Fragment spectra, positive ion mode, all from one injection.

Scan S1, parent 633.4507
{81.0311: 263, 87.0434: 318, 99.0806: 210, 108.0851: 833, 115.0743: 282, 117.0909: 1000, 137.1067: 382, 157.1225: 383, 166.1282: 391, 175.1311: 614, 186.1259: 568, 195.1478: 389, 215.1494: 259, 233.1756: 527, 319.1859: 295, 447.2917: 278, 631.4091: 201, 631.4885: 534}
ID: Low-mass fragments fit 157.1225 C9H17O2+, 137.1067 C8H13N2+, 117.0909 C6H13O2+, 99.0806 C6H11O+, 87.0434 C4H7O2+. Elutes at 9.8 min.

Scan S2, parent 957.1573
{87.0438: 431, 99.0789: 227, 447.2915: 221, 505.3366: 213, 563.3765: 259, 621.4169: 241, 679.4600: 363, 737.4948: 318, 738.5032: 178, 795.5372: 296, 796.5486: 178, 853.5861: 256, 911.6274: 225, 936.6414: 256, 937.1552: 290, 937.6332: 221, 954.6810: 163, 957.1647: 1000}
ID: Low-mass fragments fit 87.0438 C4H7O2+. Elutes at 9.9 min.

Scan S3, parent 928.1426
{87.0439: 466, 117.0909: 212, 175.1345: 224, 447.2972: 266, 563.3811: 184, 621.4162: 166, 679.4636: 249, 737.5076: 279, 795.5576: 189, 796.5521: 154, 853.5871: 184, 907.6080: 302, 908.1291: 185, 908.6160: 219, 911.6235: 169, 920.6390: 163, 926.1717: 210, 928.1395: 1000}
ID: Low-mass fragments fit 117.0909 C6H13O2+, 87.0439 C4H7O2+. Elutes at 9.7 min.

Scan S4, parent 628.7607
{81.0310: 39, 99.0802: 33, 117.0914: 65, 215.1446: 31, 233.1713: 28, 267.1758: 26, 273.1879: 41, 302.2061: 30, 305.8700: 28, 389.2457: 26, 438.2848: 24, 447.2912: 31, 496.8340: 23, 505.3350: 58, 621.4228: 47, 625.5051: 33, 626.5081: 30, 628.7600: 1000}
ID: Likely inorganic or metal-containing ion. This scan alone may not settle the call. Estimated probability 0.78. Elutes at 9.5 min.

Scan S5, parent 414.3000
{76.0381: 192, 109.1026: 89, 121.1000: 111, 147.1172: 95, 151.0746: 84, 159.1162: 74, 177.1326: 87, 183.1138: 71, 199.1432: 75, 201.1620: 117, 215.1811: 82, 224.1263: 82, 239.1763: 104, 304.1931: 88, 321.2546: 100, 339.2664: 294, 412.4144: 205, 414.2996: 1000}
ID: Composition C26H40NO3+; not identified further. Elutes at 9.5 min.

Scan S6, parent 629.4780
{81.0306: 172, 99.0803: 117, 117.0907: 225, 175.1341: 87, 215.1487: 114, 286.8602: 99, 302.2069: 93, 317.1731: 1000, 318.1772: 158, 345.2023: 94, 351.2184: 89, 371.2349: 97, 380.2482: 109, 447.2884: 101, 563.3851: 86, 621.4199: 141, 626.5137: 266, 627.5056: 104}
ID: Low-mass fragments fit 117.0907 C6H13O2+, 99.0803 C6H11O+. Elutes at 9.7 min.

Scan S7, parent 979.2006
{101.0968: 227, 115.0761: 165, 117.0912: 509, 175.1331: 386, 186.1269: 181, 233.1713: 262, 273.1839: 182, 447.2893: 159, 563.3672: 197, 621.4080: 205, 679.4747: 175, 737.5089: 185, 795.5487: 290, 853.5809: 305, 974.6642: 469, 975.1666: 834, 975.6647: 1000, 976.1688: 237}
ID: Low-mass fragments fit 117.0912 C6H13O2+. Elutes at 10.0 min.

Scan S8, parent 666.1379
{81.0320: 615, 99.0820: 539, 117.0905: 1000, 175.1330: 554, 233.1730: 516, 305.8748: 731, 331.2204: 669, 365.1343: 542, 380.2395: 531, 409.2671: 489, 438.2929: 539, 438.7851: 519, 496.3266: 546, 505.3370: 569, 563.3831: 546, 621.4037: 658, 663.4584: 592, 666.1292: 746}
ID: Likely inorganic or metal-containing ion. This scan alone may not settle the call. Estimated probability 0.72. Elutes at 9.9 min.

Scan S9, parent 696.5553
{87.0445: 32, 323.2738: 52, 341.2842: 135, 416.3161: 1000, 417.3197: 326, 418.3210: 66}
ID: Tentatively CCCCCC=CCC=CCCCCCCCC(=O)OC1CCC2(C)C(CCC3C2CCC2(C)C(C(C)CCC(=O)NCC(=O)O)CCC32)C1 or a related isomer (C44H73NO5, [M+H]+). Likely class: Steroids and steroid derivatives. Estimated probability 0.70. Elutes at 9.8 min.
Assigned peaks: 416.3161: C26H42NO3+; 341.2842: C24H37O+; 323.2738: C24H35+
Possible structures for C44H73NO5 [M+H]+ (probability): 0.70 CCCCCC=CCC=CCCCCCCCC(=O)OC1CCC2(C)C(CCC3C2CCC2(C)C(C(C)CCC(=O)NCC(=O)O)CCC32)C1; 0.30 not listed

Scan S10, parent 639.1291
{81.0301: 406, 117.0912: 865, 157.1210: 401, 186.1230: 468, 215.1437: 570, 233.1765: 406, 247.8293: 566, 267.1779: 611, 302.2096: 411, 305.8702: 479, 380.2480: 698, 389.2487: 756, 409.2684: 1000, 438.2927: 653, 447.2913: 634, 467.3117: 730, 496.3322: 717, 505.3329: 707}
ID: Low-mass fragments fit 117.0912 C6H13O2+. Elutes at 9.8 min.

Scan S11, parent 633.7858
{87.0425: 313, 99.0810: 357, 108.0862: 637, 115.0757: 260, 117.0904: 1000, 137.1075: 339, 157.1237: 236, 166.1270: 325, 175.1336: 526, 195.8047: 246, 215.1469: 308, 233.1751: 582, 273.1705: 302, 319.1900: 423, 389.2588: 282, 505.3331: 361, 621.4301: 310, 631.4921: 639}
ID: Low-mass fragments fit 137.1075 C8H13N2+, 115.0757 C6H11O2+, 99.0810 C6H11O+. Elutes at 9.8 min.

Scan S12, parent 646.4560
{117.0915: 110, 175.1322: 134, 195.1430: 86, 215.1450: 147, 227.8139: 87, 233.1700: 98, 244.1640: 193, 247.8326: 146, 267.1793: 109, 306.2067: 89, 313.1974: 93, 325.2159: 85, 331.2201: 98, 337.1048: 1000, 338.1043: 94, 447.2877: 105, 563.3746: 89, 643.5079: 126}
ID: Low-mass fragments fit 117.0915 C6H13O2+. Elutes at 9.7 min.

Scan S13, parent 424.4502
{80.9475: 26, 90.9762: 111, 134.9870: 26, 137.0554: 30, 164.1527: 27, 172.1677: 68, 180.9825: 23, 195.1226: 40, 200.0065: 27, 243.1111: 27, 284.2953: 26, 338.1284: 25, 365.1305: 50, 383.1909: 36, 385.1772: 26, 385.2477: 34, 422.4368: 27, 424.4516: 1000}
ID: Ion formula probably C28H58NO+. This scan alone may not settle the call. Elutes at 10.0 min.

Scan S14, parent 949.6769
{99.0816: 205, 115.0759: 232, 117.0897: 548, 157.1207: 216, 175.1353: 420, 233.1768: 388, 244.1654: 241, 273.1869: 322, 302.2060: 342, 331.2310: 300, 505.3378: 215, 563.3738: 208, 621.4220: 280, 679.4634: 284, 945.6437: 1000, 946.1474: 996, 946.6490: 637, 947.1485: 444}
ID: Low-mass fragments fit 115.0759 C6H11O2+. Elutes at 9.7 min.

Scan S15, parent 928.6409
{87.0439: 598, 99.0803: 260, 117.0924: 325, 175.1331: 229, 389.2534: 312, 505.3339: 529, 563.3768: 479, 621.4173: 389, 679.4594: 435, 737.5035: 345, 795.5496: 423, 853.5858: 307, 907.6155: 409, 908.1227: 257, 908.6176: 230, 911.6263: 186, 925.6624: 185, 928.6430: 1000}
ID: Low-mass fragments fit 99.0803 C6H11O+, 87.0439 C4H7O2+. Elutes at 9.6 min.

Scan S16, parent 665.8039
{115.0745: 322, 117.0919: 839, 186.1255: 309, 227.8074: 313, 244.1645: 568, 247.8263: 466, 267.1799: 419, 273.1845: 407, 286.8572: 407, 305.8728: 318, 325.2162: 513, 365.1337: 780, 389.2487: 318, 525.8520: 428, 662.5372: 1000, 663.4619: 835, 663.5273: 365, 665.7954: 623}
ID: Likely inorganic or metal-containing ion. This scan alone may not settle the call. Estimated probability 0.66. Elutes at 9.9 min.

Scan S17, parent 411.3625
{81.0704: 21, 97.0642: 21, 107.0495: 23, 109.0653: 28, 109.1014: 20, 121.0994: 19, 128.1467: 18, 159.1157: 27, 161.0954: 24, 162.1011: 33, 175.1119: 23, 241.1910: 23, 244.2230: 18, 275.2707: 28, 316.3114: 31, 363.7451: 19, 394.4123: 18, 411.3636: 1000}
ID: Composition C29H47O+; not identified further. This scan alone may not settle the call. Elutes at 9.6 min.

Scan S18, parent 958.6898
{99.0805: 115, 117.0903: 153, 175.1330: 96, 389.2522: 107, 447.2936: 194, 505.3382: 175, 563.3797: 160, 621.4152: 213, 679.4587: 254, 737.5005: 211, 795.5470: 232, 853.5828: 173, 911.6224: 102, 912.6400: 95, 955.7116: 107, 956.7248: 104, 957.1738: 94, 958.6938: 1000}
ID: Low-mass fragments fit 99.0805 C6H11O+. Elutes at 9.7 min.

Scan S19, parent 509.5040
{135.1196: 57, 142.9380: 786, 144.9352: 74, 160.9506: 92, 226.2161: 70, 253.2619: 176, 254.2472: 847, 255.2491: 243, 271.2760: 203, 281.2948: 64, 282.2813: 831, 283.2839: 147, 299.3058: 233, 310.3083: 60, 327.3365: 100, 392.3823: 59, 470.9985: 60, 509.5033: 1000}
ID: Composition C32H65N2O2+; not identified further. This scan alone may not settle the call. Elutes at 9.7 min.

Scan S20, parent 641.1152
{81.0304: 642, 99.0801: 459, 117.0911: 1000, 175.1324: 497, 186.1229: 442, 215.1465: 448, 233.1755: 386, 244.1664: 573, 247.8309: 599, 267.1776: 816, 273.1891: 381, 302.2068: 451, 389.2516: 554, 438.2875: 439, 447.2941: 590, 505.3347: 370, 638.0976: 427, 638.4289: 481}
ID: Ion formula probably C30H25O16+. This scan alone may not settle the call. Some main peaks are unassigned, so the spectrum may be mixed. Elutes at 9.8 min.

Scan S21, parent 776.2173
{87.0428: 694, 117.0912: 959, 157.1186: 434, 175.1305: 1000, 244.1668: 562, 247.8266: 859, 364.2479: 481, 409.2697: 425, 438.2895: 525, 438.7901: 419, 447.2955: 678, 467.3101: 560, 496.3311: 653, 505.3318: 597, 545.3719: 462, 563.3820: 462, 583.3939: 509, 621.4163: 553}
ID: Low-mass fragments fit 117.0912 C6H13O2+. Elutes at 9.8 min.

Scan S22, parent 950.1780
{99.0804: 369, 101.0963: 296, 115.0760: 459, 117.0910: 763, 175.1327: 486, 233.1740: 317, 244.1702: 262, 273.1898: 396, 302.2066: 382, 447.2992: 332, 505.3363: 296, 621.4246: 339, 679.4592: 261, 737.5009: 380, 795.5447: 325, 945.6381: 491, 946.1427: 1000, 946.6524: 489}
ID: Low-mass fragments fit 117.0910 C6H13O2+, 101.0963 C6H13O+, 99.0804 C6H11O+. Elutes at 9.7 min.

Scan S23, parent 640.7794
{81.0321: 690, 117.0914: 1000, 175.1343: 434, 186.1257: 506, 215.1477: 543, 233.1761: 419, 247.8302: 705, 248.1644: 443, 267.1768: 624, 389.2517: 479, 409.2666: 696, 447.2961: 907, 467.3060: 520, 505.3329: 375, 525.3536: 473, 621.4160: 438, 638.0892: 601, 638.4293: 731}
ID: Low-mass fragments fit 117.0914 C6H13O2+. Elutes at 9.7 min.

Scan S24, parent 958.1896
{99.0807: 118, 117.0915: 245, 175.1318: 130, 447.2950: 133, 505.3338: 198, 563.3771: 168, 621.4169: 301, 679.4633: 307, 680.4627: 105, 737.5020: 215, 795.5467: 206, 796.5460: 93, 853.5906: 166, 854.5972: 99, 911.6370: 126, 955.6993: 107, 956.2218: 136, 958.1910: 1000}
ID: Low-mass fragments fit 117.0915 C6H13O2+, 99.0807 C6H11O+. Elutes at 9.7 min.

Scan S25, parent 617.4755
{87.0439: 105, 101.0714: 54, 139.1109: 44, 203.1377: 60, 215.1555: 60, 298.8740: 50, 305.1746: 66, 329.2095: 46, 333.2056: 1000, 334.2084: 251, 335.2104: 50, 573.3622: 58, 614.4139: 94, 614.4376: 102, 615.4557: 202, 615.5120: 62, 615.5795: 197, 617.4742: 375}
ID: Ion formula probably C38H65O6+. This scan alone may not settle the call. Estimated probability 0.63. Elutes at 9.9 min.
Assigned peaks: 617.4742: C38H65O6+ precursor; 333.2056: C20H29O4+; 305.1746: C18H25O4+; 139.1109: C9H15O+; 87.0439: C4H7O2+
Possible structures for C38H64O6 [M+H]+ (probability): 0.11 C=C1CC2OC2C2(CCC(C(=CC=CC(C)(C)O)COC(=O)CCCCCCCCCCCCCCCCC)C1CO)CO2; 0.89 not listed

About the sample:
Organism: Homo sapiens
Mass spectrometer: maXis
Material: feces
Title: Danone fermentation study
Repository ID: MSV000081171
